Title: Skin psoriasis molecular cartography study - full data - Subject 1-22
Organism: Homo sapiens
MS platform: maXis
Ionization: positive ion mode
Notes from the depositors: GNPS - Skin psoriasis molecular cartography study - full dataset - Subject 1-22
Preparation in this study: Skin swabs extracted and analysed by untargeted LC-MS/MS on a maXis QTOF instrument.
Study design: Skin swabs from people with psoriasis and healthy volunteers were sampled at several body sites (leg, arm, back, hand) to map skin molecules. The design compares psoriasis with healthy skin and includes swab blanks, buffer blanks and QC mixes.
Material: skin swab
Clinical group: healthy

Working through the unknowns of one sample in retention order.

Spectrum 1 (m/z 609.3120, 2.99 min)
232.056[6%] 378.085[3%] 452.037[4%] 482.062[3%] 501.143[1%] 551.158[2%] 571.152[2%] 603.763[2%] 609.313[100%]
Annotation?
Tentative composition C26H50NaO14+. This ion alone may not settle the call.

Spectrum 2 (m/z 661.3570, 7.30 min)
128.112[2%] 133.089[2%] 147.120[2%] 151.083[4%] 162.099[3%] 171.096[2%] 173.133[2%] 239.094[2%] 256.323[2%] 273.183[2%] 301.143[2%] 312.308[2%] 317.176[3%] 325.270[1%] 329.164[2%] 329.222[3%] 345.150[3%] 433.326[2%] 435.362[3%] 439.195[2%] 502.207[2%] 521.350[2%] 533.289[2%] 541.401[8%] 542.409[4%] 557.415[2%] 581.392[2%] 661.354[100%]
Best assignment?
Neutral losses: HPO3 to 581.392. Low-mass fragments fit 173.133 C13H17+. No formula scored well. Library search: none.

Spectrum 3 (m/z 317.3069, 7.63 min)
89.061[18%] 91.062[8%] 107.069[100%][C4H11O3+] 109.075[10%] 181.120[10%] 274.034[9%] 289.134[7%] 291.048[8%] 301.219[5%] 317.305[26%][precursor]
What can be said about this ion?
Tentative composition C19H41O3+. This scan alone may not settle the call. (p = 0.79)

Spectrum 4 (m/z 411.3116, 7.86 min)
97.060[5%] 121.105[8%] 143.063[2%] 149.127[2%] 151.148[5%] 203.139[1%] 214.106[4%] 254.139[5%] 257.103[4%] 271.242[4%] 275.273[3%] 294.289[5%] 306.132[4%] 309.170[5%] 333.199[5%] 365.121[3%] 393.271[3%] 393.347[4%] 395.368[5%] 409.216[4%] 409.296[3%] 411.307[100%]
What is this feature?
Tentative composition C24H43O5+. This scan alone may not settle the call.

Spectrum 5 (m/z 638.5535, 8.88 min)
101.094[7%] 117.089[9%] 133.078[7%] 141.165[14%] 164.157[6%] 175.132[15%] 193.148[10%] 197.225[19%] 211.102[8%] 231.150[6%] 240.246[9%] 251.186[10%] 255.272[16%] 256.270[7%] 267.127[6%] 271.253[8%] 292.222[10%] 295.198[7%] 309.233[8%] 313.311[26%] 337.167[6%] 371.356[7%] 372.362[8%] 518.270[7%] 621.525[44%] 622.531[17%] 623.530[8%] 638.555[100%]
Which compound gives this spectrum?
Tentative composition C35H76NO8+. This ion alone may not settle the call.
